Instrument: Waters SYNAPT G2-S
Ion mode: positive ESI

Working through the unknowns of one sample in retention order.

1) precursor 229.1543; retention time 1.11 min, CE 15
104.957   1.5 | 113.044   1.8 | 114.053   5.0 | 114.091   7.7 (C6H12NO+) | 114.948   1.5
115.054   1.9 | 123.987   1.6 | 124.077   1.6 | 126.093   3.1 | 130.947   1.5
132.908   1.8 | 138.002   1.7 | 142.087   72.8 (C7H12NO2+ loss of C4H9NO) | 143.089   4.1 | 143.092   2.7
151.894   2.2 | 169.032   2.1 | 171.081   2.3 | 171.990   1.5 | 175.080   1.7
184.097   3.3 (C9H14NO3+ loss of C2H7N) | 184.110   2.2 | 185.101   2.1 | 229.155   100.0 (C11H21N2O3+ precursor)
Annotation: Best ion formula, uncertain: C11H21N2O3+.

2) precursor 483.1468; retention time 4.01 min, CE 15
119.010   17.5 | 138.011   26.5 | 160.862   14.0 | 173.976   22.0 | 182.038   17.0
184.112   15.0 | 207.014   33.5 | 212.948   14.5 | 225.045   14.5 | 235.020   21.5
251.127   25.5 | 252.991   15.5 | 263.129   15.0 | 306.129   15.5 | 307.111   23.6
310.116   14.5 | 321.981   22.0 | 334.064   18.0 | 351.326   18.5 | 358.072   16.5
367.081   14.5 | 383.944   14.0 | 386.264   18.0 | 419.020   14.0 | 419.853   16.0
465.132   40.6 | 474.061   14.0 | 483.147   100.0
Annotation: Best ion formula, uncertain: C20H28NaO12+. A better scan would help confirm this.

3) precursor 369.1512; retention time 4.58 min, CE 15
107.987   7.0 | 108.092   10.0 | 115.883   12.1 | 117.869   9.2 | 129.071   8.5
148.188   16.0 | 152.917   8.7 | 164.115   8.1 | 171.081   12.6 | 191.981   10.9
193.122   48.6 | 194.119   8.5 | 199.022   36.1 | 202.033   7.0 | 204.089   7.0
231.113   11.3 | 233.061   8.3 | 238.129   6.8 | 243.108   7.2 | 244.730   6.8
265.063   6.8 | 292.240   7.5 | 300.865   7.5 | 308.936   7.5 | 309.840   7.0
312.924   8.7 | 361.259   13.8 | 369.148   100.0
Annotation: Best ion formula, uncertain: C16H26NaO8+.

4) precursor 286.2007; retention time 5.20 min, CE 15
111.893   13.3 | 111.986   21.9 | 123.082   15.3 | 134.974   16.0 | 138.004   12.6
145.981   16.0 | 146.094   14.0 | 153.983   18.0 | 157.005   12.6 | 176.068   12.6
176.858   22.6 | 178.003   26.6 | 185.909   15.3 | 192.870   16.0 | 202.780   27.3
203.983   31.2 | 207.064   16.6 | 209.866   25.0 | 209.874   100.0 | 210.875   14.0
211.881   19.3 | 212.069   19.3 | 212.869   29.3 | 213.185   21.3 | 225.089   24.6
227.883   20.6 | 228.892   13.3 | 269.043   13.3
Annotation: Composition C15H28NO4+; not identified further. A better scan would help confirm this. Much of the strong signal is not assigned to this ion.

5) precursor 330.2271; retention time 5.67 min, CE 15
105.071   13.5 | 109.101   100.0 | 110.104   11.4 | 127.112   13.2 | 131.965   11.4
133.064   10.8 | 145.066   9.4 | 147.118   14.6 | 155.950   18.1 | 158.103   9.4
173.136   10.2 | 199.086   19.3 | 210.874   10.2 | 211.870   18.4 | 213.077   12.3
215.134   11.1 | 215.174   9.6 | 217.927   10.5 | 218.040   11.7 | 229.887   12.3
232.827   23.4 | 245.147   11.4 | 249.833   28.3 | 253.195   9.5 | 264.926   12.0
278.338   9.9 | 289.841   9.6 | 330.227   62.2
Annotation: Best ion formula, uncertain: C17H32NO5+. A better scan would help confirm this.

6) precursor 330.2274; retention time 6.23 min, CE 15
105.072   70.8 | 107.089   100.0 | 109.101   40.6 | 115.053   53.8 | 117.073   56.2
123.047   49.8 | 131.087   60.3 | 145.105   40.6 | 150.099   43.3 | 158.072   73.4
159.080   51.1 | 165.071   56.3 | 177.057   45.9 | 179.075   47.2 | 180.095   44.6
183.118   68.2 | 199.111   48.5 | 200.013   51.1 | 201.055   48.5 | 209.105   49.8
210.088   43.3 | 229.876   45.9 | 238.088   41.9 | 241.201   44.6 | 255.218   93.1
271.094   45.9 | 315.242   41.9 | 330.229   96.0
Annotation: Best ion formula, uncertain: C17H32NO5+. A better scan would help confirm this. Much of the strong signal is not assigned to this ion.

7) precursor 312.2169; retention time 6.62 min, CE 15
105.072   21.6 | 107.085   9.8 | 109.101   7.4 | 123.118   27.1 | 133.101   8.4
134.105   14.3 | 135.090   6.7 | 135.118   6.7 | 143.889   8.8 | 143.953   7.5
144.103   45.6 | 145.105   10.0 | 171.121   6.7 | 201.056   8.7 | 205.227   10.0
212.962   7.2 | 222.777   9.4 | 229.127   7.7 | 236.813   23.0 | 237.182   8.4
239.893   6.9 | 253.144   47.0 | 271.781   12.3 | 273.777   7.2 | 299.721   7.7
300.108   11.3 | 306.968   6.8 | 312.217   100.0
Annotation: Best ion formula, uncertain: C17H30NO4+.

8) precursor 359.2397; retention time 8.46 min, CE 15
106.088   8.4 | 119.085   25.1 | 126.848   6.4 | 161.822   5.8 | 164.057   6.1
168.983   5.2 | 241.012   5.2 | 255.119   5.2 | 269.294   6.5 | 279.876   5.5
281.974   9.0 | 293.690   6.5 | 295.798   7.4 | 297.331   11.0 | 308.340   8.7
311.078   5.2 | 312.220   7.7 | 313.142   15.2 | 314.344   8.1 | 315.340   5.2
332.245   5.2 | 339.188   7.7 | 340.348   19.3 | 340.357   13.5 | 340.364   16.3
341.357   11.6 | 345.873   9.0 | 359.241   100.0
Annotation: Best ion formula, uncertain: C15H31N6O4+. The call may need more than this one scan.

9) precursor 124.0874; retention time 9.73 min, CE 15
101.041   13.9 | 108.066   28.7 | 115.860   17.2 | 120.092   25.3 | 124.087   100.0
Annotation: Composition C6H10N3+; not identified further. A better scan would help confirm this.

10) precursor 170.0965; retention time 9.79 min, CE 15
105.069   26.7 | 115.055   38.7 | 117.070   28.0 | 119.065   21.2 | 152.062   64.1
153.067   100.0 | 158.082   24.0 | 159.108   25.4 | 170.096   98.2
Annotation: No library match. Formula: undetermined. Fragments with one fitting formula: 117.070 C9H9+, 115.055 C9H7+.

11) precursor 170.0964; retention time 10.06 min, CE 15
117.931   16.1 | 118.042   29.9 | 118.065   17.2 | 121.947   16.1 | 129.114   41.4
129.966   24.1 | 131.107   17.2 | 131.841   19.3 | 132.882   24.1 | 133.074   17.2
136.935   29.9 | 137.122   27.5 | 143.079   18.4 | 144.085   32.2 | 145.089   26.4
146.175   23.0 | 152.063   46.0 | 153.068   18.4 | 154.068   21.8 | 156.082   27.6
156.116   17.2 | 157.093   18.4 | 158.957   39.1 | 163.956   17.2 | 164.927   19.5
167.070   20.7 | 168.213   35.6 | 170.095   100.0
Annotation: Best ion formula, uncertain: C12H12N+. Much of the strong signal is not assigned to this ion.

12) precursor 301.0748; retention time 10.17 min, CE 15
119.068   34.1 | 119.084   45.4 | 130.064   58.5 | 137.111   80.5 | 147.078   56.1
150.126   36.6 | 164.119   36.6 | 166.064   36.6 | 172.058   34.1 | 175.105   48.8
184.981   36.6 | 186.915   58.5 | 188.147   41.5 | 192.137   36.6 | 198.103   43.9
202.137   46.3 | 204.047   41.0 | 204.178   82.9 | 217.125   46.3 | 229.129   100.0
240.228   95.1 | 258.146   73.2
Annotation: Composition C18H15NaOP+; not identified further. This ion alone may not settle the call. Much of the strong signal is not assigned to this ion. The spectrum may be mixed.

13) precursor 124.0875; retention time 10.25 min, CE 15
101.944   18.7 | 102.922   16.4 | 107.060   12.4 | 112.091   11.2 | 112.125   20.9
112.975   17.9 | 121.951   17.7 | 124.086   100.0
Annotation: Composition C6H10N3+; not identified further. A better scan would help confirm this.

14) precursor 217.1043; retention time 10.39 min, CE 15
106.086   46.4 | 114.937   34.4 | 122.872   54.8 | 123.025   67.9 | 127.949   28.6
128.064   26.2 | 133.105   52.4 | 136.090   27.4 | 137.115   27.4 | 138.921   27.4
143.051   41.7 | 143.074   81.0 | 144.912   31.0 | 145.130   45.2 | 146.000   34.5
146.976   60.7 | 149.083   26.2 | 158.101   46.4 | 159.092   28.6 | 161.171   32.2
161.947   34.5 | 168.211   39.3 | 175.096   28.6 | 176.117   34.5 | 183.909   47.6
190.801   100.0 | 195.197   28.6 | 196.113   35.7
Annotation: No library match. Formula: undetermined. Fragments with one fitting formula: 106.086 C4H12NO2+.

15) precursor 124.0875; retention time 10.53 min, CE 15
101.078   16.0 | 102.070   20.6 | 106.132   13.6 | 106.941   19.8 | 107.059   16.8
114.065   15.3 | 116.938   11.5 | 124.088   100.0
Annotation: Composition C6H10N3+; not identified further. A better scan would help confirm this.
